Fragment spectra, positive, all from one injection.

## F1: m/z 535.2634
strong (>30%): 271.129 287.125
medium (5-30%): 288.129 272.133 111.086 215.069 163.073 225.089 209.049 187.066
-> Ion formula probably C30H40NaO7+. Confidence 0.70. tR 13.8 min.
Annotated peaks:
- 163.073 C8H12NaO2+
- 215.069 C13H11O3+
- 225.089 C15H13O2+

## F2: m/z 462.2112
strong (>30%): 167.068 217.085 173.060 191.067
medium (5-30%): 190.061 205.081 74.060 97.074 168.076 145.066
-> Small ions: 74.060 C3H8NO+. tR 13.8 min.

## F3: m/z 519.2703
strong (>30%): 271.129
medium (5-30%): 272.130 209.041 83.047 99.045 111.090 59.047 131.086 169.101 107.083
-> Ion formula probably C30H40NaO6+. Confidence 0.57. tR 13.7 min.
Annotated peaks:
- 83.047 C3H8NaO+
- 131.086 C10H11+
- 169.101 C13H13+
- 209.041 C8H10NaO5+

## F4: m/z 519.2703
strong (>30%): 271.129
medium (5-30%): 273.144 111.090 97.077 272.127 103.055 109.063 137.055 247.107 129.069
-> Ion formula C30H40NaO6+; adduct and structure open. A better scan would help confirm this. Confidence 0.97. tR 13.6 min.
Annotated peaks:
- 109.063 C5H10NaO+
- 129.069 C10H9+
- 247.107 C16H16NaO+
- 271.129 C15H20NaO3+
- 273.144 C15H22NaO3+

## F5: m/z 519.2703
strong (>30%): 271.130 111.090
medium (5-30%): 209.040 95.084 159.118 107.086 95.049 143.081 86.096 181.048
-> Small ions: 107.086 C8H11+, 86.096 C5H12N+. Often a marker: 86.096 (leucine or isoleucine immonium); isomers are possible. tR 13.8 min.

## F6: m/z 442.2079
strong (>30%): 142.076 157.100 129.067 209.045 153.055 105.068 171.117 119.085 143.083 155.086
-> Likely formula C21H28O9 ([M+NH4]+, ion C21H32NO9+). A better scan would help confirm this. Confidence 0.91. tR 13.6 min.
Annotated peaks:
- 119.085 C9H11+
- 142.076 C11H10+•
- 153.055 C8H9O3+
- 155.086 C12H11+
- 157.100 C12H13+
- 171.117 C13H15+
- 209.045 C10H9O5+

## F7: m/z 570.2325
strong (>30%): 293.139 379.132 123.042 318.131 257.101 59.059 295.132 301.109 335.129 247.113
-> Ion formula probably C30H36NO10+. A better scan would help confirm this. Confidence 0.78. tR 13.0 min.
Annotated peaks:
- 123.042 C7H7O2+
- 257.101 C12H17O6+
- 293.139 C16H21O5+
- 295.132 C19H19O3+
- 318.131 C17H20NO5+

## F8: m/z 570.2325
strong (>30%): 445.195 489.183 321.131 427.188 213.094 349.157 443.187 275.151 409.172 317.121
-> Ion formula probably C30H36NO10+. A better scan would help confirm this. Confidence 0.78. tR 13.0 min.
Annotated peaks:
- 275.151 C16H21NO3+•
- 317.121 C14H21O8+
- 321.131 C17H21O6+
- 409.172 C20H27NO8+•
- 427.188 C28H27O4+
- 443.187 C21H31O10+
- 445.195 C20H31NO10+•

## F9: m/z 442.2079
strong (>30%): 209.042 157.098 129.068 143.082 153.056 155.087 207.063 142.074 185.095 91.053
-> Ion formula C21H32NO9+; adduct and structure open. A better scan would help confirm this. Confidence 0.97. tR 13.5 min.
Annotated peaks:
- 91.053 C7H7+
- 129.068 C10H9+
- 153.056 C11H7N+•
- 185.095 C13H13O+
- 207.063 C11H11O4+
- 209.042 C10H9O5+

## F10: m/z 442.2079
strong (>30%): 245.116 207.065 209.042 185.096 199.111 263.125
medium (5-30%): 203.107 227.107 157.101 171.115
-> Likely formula C21H28O9 ([M+NH4]+, ion C21H32NO9+). A better scan would help confirm this. Confidence 0.90. tR 13.5 min.
Annotated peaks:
- 157.101 C12H13+
- 171.115 C13H15+
- 185.096 C13H13O+
- 199.111 C14H15O+
- 203.107 C13H15O2+
- 207.065 C11H11O4+
- 209.042 C10H9O5+
- 227.107 C15H15O2+
- 245.116 C15H17O3+
- 263.125 C15H19O4+

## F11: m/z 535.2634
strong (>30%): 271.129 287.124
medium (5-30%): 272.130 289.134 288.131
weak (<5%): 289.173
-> Ion formula probably C30H40NaO7+. Confidence 0.61. tR 13.8 min.
Annotated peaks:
- 271.129 C15H20NaO3+
- 287.124 C15H20NaO4+

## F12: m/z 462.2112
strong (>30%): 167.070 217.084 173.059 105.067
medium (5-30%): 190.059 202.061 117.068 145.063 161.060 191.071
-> Unassigned. tR 13.8 min.

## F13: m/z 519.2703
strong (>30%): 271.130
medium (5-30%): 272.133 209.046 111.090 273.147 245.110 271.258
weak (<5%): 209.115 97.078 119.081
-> Ion formula probably C30H40NaO6+. Confidence 0.57. tR 13.8 min.
Annotated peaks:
- 273.147 C17H21O3+

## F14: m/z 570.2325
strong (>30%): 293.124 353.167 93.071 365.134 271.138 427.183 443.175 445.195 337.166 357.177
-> Ion formula probably C30H36NO10+. A better scan would help confirm this. Confidence 0.78. tR 13.0 min.
Annotated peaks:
- 271.138 C10H23O8+
- 293.124 C15H19NO5+•
- 337.166 C21H23NO3+•
- 357.177 C17H27NO7+•
- 365.134 C22H21O5+
- 427.183 C20H29NO9+•
- 443.175 C20H29NO10+•
- 445.195 C20H31NO10+•

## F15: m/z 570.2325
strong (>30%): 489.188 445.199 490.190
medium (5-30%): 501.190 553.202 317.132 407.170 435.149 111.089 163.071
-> Ion formula probably C30H36NO10+. A better scan would help confirm this. Confidence 0.78. tR 13.0 min.
Annotated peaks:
- 407.170 C21H27O8+
- 435.149 C21H25NO9+•
- 445.199 C28H29O5+
- 489.188 C29H29O7+ (CH7NO3 lost)
- 553.202 C30H33O10+ (NH3 lost)

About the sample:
Organism or sample type: Sarcandra hainanensis
Mass spectrometer: 6520B Q-TOF LC/MS
Material: plant extract
Data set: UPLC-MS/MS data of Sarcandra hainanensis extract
